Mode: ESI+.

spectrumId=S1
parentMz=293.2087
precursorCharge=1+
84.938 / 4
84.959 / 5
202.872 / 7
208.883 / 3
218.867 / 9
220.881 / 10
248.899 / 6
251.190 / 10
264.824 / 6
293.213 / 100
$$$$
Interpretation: Reads as inorganic or metal-containing ion. This scan alone may not settle the call. Confidence 0.78. It comes off at 828 s. Collision energy 32.

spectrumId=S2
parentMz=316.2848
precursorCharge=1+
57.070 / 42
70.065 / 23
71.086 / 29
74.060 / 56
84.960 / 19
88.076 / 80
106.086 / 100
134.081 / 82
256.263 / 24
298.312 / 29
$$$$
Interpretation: Ion C18H38NO3+, likely [M+H]+ of C18H37NO3; structure open. Confidence 0.73. The spectrum may be mixed. It comes off at 828 s. Collision energy 32.
Assigned peaks: m/z 57.070 C4H9+; m/z 70.065 C4H8N+; m/z 71.086 C5H11+; m/z 74.060 C3H8NO+; m/z 88.076 C4H10NO+; m/z 106.086 C4H12NO2+; m/z 134.081 C5H12NO3+ (loss of C13H26); m/z 256.263 C16H34NO+ (loss of C2H4O2)

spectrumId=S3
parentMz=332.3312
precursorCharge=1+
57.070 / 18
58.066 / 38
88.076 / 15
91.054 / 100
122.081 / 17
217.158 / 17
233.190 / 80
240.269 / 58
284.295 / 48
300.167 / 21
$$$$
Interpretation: Fragments with one fitting formula: 122.081 C4H12NO3+, 91.054 C7H7+, 88.076 C4H10NO+, 58.066 C3H8N+, 57.070 C4H9+. No confident formula. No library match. The spectrum may be mixed. It comes off at 828 s. Collision energy 32.

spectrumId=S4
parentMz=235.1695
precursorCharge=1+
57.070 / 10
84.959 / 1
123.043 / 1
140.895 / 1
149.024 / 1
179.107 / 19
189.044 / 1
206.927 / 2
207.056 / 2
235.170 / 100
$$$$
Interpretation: Ion C15H23O2+, likely [M+H]+ of C15H22O2; structure open. This scan alone may not settle the call. Confidence 0.73. It comes off at 828 s. Collision energy 32.
Assigned peaks: m/z 57.070 C4H9+ (loss of C11H14O2); m/z 123.043 C7H7O2+ (loss of C8H16); m/z 179.107 C11H15O2+ (loss of C4H8); m/z 235.170 precursor

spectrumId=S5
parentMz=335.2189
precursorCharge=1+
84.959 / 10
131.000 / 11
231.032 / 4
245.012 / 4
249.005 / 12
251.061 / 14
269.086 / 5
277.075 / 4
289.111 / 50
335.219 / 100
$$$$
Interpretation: Tentative composition C18H32NaO4+. This scan alone may not settle the call. The spectrum may be mixed. It comes off at 828 s. Collision energy 32.

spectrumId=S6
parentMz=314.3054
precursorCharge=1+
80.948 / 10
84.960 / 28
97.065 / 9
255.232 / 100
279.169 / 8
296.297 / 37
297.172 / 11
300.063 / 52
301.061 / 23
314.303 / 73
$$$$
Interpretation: Mass differences fit C3H9N to 255.232. Fragments with one fitting formula: 97.065 C6H9O+. No confident formula. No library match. The spectrum may be mixed. It comes off at 829 s. Collision energy 32.

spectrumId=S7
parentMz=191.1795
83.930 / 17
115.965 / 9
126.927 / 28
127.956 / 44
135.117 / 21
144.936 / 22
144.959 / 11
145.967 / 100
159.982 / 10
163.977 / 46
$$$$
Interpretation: Composition C14H23+; not identified further. Possibly formed in the source. Some main peaks are unassigned, so the spectrum may be mixed. The spectrum may be mixed. It comes off at 829 s. Collision energy 32.

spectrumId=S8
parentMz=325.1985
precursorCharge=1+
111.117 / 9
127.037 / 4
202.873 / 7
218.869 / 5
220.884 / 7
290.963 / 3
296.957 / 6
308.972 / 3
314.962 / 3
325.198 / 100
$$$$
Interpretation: Ion C16H30NaO5+, likely [M+Na]+ of C16H30O5; structure open. It comes off at 829 s. Collision energy 32.

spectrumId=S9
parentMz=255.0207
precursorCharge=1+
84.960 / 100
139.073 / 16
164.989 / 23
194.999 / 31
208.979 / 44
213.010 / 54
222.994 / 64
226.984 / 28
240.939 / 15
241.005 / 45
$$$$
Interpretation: Reads as calcium adduct ion (CaC6H15O6S+). Confidence 0.57. It comes off at 829 s. Collision energy 32.

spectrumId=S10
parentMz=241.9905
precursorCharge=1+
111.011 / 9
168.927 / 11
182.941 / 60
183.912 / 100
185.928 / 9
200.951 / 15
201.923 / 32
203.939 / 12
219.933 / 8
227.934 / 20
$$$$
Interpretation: Reads as inorganic or metal-containing ion. Confidence 0.80. It comes off at 830 s. Collision energy 32.

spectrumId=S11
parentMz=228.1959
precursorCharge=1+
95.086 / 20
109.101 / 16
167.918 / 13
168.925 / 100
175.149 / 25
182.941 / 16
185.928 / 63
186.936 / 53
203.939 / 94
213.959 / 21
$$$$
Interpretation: Tentative composition C13H26NO2+. The call may need more than this one scan. Some main peaks are unassigned, so the spectrum may be mixed. The spectrum may be mixed. It comes off at 830 s. Collision energy 32.

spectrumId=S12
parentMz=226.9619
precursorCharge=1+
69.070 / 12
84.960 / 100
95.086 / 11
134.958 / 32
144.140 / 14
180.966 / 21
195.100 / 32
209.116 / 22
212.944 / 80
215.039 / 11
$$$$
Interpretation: No confident formula. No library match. The spectrum may be mixed. It comes off at 830 s. Collision energy 32.

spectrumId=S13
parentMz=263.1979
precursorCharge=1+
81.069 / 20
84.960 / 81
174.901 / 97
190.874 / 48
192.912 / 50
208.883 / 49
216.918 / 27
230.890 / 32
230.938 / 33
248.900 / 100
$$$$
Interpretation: Reads as inorganic or metal-containing ion. Confidence 0.80. The spectrum may be mixed. It comes off at 830 s. Collision energy 32.

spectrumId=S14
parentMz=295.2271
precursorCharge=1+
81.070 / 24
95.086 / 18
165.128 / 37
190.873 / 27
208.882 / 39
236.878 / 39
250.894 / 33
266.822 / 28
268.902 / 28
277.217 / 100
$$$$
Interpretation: Mass differences fit H2O to 277.217. Fragments with one fitting formula: 165.128 C11H17O+, 95.086 C7H11+, 81.070 C6H9+. No confident formula. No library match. The spectrum may be mixed. It comes off at 830 s. Collision energy 32.

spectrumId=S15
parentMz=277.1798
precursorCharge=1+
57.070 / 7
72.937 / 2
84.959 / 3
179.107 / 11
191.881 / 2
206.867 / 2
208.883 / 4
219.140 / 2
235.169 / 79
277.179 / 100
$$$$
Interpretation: Tentative composition C17H25O3+. This scan alone may not settle the call. Confidence 0.81. It comes off at 831 s. Collision energy 32.
Assigned peaks: m/z 57.070 C4H9+; m/z 179.107 C11H15O2+ (loss of C6H10O); m/z 235.169 C15H23O2+ (loss of C2H2O); m/z 277.179 precursor

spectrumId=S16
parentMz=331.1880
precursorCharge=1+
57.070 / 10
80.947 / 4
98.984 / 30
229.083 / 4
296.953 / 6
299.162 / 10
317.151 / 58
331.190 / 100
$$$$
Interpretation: Tentative composition C18H28NaO4+. This scan alone may not settle the call. It comes off at 831 s. Collision energy 32.

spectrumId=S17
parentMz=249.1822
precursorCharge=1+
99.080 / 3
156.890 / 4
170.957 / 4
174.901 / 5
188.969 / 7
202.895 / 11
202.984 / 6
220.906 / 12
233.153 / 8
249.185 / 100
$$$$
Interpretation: Reads as inorganic or metal-containing ion. Confidence 0.80. The spectrum may be mixed. It comes off at 831 s. Collision energy 32.

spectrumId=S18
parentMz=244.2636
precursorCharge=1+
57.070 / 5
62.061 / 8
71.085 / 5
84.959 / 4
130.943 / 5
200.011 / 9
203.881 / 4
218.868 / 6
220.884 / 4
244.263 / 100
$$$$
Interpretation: Ion C15H34NO+, likely [M+H]+ of C15H33NO; structure open. It comes off at 831 s. Collision energy 32.

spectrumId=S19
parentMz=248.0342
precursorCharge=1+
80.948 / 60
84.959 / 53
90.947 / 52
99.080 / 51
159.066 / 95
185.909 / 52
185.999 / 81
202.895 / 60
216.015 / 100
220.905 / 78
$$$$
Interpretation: Reads as inorganic or metal-containing ion. Confidence 0.80. It comes off at 831 s. Collision energy 32.

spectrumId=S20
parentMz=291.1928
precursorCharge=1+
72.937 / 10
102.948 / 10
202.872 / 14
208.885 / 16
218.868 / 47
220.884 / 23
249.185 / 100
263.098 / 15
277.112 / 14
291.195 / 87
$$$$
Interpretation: Reads as inorganic or metal-containing ion. This scan alone may not settle the call. Confidence 0.78. The spectrum may be mixed. It comes off at 832 s. Collision energy 32.

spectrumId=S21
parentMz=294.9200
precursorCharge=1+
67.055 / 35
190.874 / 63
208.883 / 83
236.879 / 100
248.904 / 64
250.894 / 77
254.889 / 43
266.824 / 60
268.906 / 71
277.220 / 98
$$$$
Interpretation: Reads as inorganic or metal-containing ion. Confidence 0.80. The spectrum may be mixed. It comes off at 832 s. Collision energy 32.

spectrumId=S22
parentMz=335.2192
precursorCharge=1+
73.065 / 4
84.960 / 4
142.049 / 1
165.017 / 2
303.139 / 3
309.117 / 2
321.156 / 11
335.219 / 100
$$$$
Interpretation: Tentative composition C18H32NaO4+. This scan alone may not settle the call. The spectrum may be mixed. It comes off at 832 s. Collision energy 32.

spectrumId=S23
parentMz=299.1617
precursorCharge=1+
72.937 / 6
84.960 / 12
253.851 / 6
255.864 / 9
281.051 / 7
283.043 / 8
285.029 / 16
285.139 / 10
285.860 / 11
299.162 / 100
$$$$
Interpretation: Composition C17H24NaO3+; not identified further. This scan alone may not settle the call. It comes off at 832 s. Collision energy 32.

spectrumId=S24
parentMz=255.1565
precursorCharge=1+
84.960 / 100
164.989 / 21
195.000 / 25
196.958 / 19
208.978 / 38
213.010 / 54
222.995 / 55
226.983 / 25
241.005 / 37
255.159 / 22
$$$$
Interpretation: No confident formula. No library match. The spectrum may be mixed. It comes off at 833 s. Collision energy 32.

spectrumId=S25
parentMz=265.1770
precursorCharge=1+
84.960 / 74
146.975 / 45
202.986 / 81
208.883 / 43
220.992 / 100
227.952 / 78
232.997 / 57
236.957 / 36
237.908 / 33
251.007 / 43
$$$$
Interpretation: No confident formula. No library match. The spectrum may be mixed. It comes off at 833 s. Collision energy 32.

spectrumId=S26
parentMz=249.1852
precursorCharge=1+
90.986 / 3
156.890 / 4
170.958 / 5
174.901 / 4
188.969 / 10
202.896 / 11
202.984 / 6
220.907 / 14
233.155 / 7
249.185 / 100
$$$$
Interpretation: Composition C16H25O2+; not identified further. This scan alone may not settle the call. The spectrum may be mixed. It comes off at 833 s. Collision energy 32.

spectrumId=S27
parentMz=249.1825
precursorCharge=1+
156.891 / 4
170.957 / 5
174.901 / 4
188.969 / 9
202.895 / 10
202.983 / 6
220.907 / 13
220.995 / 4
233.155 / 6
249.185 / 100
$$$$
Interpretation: Reads as inorganic or metal-containing ion. Confidence 0.80. The spectrum may be mixed. It comes off at 833 s. Collision energy 32.

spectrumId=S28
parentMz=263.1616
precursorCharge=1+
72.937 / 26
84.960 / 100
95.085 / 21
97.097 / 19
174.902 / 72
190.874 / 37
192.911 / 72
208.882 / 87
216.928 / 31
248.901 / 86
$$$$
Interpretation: Reads as inorganic or metal-containing ion. Confidence 0.80. The spectrum may be mixed. It comes off at 834 s. Collision energy 32.

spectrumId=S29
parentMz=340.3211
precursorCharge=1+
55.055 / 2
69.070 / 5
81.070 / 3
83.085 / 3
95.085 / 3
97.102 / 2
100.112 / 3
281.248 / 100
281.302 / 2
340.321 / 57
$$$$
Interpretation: Probably FA 16:1 ester of choline, C21H42NO2, as [M]+. Confidence 0.77. It comes off at 834 s. Collision energy 32.
Assigned peaks: m/z 69.070 C5H9+; m/z 281.248 C18H33O2+ (loss of C3H9N); m/z 340.321 precursor

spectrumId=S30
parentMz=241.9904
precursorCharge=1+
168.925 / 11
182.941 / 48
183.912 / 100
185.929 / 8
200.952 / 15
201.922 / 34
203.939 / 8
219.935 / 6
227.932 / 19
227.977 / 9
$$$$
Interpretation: Reads as inorganic or metal-containing ion. Confidence 0.80. It comes off at 834 s. Collision energy 32.

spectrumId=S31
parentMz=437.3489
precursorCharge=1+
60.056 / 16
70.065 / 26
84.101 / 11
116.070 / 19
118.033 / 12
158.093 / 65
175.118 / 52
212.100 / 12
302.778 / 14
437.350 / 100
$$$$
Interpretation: Ion C24H45N4O3+, likely [M+H]+ of C24H44N4O3; structure open. This scan alone may not settle the call. Confidence 0.75. It comes off at 834 s. Collision energy 32.
Assigned peaks: m/z 70.065 C4H8N+; m/z 116.070 C5H10NO2+; m/z 158.093 C6H12N3O2+; m/z 175.118 C6H15N4O2+; m/z 437.350 precursor

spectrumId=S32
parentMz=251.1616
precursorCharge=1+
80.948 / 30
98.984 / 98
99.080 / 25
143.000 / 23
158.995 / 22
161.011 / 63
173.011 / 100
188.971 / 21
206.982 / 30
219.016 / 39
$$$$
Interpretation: Fragments with one fitting formula: 99.080 C6H11O+. No confident formula. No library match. The spectrum may be mixed. It comes off at 834 s. Collision energy 32.

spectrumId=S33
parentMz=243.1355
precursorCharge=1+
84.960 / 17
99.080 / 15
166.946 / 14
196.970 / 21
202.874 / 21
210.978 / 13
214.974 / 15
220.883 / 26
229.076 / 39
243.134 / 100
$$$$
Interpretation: Fragments with one fitting formula: 99.080 C6H11O+. No confident formula. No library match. The spectrum may be mixed. It comes off at 834 s. Collision energy 32.

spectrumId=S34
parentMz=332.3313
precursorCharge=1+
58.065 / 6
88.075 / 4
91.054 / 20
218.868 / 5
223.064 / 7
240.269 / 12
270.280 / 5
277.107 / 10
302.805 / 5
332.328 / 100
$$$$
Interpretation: Fragments with one fitting formula: 91.054 C7H7+, 88.075 C4H10NO+, 58.065 C3H8N+. No confident formula. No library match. The spectrum may be mixed. It comes off at 835 s. Collision energy 32.

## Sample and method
Source: Homo sapiens
Mass spectrometer: Thermo Q Exactive HF-X Orbitrap
Material: NIST SRM 1950 blood plasma
Run type: standard
Sample: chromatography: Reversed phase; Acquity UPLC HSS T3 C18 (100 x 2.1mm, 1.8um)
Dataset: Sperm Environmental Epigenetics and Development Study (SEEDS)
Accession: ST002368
